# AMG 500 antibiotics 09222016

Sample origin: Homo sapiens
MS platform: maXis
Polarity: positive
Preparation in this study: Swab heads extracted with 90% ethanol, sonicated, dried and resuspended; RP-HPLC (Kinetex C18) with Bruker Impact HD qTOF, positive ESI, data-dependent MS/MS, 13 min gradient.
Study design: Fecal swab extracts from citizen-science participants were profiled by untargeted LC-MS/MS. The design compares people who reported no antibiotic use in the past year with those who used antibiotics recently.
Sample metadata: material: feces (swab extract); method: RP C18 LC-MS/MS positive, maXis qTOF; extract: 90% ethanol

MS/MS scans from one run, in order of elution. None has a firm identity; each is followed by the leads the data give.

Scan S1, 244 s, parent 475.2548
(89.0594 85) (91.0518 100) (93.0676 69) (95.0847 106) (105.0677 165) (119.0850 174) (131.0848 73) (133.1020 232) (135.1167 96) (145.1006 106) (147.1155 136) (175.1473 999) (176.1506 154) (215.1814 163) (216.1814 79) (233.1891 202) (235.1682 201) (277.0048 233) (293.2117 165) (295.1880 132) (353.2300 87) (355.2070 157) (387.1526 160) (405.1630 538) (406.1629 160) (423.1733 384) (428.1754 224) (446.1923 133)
Ion formula probably C23H39O10+. A better scan would help confirm this.

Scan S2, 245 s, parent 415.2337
(79.0517 125) (81.0688 109)(C6H9+) (85.0636 68)(C5H9O+) (91.0518 185) (93.0712 138) (95.0836 121) (105.0688 134)(C8H9+) (107.0868 104) (109.0998 186)(C8H13+) (115.0510 78) (119.0844 358)(C9H11+) (121.1006 247)(C9H13+) (131.0861 85)(C10H11+) (133.1007 260)(C10H13+) (135.0816 63) (135.1151 109) (145.1026 70) (146.1026 61) (147.1123 184) (159.1156 256)(C12H15+) (175.1479 999)(C13H19+) (176.1492 81) (215.1793 252)(C16H23+) (216.1800 79) (233.1896 226)(C16H25O+) (293.2076 98) (295.1926 77) (367.1933 70)
Likely formula C21H34O8 ([M+H]+, ion C21H35O8+). Confidence 0.85.

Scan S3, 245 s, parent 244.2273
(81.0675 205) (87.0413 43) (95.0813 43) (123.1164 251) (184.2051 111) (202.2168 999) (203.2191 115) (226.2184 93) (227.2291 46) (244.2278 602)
Mass differences fit C2H2O to 202.2168, C2H4O2 to 184.2051. Tentative formulas, best first: C14H30NO2+ 0.83. The first would be C14H29NO2 as [M+H]+. Assuming C14H30NO2+: main product ions: 202.2168 C12H28NO+, 184.2051 C12H26N+, 123.1164 C9H15+. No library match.

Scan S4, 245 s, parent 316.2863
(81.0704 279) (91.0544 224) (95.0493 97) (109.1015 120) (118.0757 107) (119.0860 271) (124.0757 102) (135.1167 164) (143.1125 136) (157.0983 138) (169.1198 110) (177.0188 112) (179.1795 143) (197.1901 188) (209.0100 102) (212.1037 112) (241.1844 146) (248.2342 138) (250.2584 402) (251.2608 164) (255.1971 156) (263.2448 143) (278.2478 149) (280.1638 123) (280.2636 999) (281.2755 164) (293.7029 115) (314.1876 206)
Mass differences fit 2 H2O to 280.2636. Low-mass fragments fit 109.1015 C8H13+, 95.0493 C6H7O+, 91.0544 C7H7+. Commonly read as 91.0544 (benzyl or tropylium), though other structures fit. No formula scored well. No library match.

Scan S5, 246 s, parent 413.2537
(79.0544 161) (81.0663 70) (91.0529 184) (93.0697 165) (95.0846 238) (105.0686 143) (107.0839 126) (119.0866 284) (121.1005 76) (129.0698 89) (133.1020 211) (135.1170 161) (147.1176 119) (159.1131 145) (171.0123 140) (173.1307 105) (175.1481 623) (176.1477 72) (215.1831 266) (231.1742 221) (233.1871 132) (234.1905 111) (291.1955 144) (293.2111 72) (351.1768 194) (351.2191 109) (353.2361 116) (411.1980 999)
Ion formula probably C22H37O7+. A better scan would help confirm this.

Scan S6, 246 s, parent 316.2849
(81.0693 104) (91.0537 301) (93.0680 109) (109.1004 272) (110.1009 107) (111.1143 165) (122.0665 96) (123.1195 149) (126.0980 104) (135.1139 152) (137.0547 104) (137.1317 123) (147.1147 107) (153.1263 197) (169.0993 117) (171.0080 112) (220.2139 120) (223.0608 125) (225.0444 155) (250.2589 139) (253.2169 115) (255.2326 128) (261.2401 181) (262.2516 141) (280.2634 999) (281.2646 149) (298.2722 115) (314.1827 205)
Ion formula probably C18H38NO3+.

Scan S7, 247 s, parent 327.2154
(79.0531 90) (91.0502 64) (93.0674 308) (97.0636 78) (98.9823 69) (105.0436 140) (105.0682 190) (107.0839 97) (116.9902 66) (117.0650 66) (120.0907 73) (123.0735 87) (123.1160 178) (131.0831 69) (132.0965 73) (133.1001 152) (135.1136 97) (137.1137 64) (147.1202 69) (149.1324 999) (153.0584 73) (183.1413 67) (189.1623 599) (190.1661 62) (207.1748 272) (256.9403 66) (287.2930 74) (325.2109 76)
Low-mass fragments fit 149.1324 C11H17+, 133.1001 C10H13+, 123.1160 C9H15+, 117.0650 C4H9N2O2+. No formula scored well. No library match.

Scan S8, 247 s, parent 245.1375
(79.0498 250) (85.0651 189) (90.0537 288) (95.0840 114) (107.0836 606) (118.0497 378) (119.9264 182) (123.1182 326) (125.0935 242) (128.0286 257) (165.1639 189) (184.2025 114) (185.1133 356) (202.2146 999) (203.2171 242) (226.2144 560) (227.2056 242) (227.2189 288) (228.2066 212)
Low-mass fragments fit 85.0651 C5H9O+. No formula scored well. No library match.

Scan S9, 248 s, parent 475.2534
(81.0687 46)(C6H9+) (91.0532 43)(C7H7+) (105.0684 107) (117.0704 42)(C9H9+) (119.0844 268)(C9H11+) (133.1003 134)(C10H13+) (147.1165 54)(C11H15+) (175.1478 999)(C13H19+) (176.1510 113) (215.1777 43)(C16H23+) (233.1864 51) (277.0023 81) (295.0175 46) (387.1510 66) (405.1639 235) (406.1665 41) (423.1718 141) (428.1785 83)
Ion formula probably C23H39O10+. Confidence 0.72.

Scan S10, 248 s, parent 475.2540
(81.0699 45)(C6H9+) (91.0519 54) (95.0858 50)(C7H11+) (105.0699 100)(C8H9+) (119.0854 259)(C9H11+) (133.1003 152)(C10H13+) (147.1185 64) (175.1481 999)(C13H19+) (176.1517 83) (258.9939 48) (277.0035 57) (387.1539 44) (405.1628 163) (406.1668 65) (423.1746 99)
Ion formula probably C23H39O10+. A better scan would help confirm this. Confidence 0.71.

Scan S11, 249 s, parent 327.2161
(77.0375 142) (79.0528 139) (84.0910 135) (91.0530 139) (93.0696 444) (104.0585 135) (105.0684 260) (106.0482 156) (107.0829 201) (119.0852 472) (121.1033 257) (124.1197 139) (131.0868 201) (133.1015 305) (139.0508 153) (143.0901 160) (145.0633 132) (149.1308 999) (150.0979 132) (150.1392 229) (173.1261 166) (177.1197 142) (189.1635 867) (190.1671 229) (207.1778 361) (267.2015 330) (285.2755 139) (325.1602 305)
Ion formula probably C18H31O5+. Some main peaks are unassigned, so the spectrum may be mixed.

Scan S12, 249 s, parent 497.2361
(79.0538 11)(C6H7+) (81.0696 12)(C6H9+) (91.0532 28)(C7H7+) (93.0678 17) (95.0847 14)(C7H11+) (105.0691 19)(C8H9+) (117.0695 11)(C9H9+) (119.0846 80)(C9H11+) (121.1004 9)(C9H13+) (131.0850 11)(C10H11+) (133.0999 41)(C10H13+) (145.1012 10)(C11H13+) (147.1156 31)(C11H15+) (171.1376 115)(C10H19O2+) (172.1412 13) (175.1483 178)(C13H19+) (176.1520 24) (193.1596 14) (257.1546 12) (317.1740 14) (377.1949 34)(C21H29O6+) (435.2289 18) (437.2151 215) (438.2174 43) (495.2556 99) (497.2359 999)(C23H38NaO10+ (precursor))
Ion formula probably C23H38NaO10+. Confidence 0.68.

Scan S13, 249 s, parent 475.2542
(81.0690 41)(C6H9+) (91.0537 41)(C7H7+) (105.0681 62) (119.0844 198)(C9H11+) (133.1014 127)(C10H13+) (147.1164 46)(C11H15+) (175.1480 999)(C13H19+) (176.1520 106) (405.1620 96) (423.1765 76) (428.1816 46)
Ion formula probably C23H39O10+. A better scan would help confirm this. Confidence 0.71.

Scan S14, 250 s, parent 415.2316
(81.0687 44)(C6H9+) (91.0534 58)(C7H7+) (95.0849 44)(C7H11+) (105.0691 54)(C8H9+) (119.0845 221)(C9H11+) (133.1003 139)(C10H13+) (147.1155 59)(C11H15+) (175.1477 999)(C13H19+) (176.1502 133) (415.2302 759)(C21H35O8+ (precursor))
Likely formula C21H34O8 ([M+H]+, ion C21H35O8+). Confidence 0.90.
Candidates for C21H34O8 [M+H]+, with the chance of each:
  CC(=O)OC(C)C=CC1=C(C)CC(OC2OC(CO)C(O)C(O)C2O)CC1(C)C (in silico): 0.11
  not listed: 0.89

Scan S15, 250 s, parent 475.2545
(95.0851 54)(C7H11+) (105.0698 67)(C8H9+) (119.0851 172)(C9H11+) (133.1008 121)(C10H13+) (147.1158 42)(C11H15+) (175.1483 999)(C13H19+) (176.1521 97) (277.0066 46) (387.1506 45) (405.1609 152) (406.1632 45) (423.1708 97) (428.1793 43) (473.2338 170)
Ion formula probably C23H39O10+. A better scan would help confirm this. Confidence 0.71.

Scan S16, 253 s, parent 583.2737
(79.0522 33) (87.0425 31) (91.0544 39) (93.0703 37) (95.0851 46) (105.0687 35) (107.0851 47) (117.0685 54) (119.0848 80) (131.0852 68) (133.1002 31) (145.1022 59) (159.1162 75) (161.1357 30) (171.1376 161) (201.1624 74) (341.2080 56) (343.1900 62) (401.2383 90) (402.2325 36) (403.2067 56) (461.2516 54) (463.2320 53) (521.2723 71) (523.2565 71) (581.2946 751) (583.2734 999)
Ion formula probably C27H44NaO12+. A better scan would help confirm this.

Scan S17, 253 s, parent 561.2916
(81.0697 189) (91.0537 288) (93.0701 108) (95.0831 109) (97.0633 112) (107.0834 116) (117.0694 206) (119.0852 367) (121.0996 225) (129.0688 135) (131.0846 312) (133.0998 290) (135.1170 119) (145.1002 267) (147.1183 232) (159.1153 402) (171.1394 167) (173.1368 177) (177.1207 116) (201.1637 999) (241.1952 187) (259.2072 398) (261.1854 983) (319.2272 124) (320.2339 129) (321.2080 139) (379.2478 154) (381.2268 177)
Mass differences fit C6H12O6 to 381.2268. Low-mass fragments fit 145.1002 C11H13+, 135.1170 C10H15+, 131.0846 C10H11+, 129.0688 C10H9+, 119.0852 C9H11+, 117.0694 C9H9+, 93.0701 C7H9+, 91.0537 C7H7+, 81.0697 C6H9+. Commonly read as 91.0537 (benzyl or tropylium), though other structures fit. No formula scored well. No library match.

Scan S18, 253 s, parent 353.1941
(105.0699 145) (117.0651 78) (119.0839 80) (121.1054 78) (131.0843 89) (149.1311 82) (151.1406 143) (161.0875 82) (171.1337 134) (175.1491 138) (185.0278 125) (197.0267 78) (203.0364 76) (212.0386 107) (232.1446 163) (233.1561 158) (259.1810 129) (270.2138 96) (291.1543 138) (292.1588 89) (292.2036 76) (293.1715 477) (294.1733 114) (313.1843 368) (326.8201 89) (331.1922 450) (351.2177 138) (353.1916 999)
Ion formula probably C17H30NaO6+. A better scan would help confirm this.

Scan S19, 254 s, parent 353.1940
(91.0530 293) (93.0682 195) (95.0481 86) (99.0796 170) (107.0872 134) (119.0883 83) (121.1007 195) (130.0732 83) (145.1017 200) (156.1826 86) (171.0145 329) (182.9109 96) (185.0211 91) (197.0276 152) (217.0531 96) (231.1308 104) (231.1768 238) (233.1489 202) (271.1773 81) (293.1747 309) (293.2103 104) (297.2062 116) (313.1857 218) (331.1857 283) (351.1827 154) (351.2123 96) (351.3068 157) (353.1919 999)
Ion formula probably C17H30NaO6+. A better scan would help confirm this.
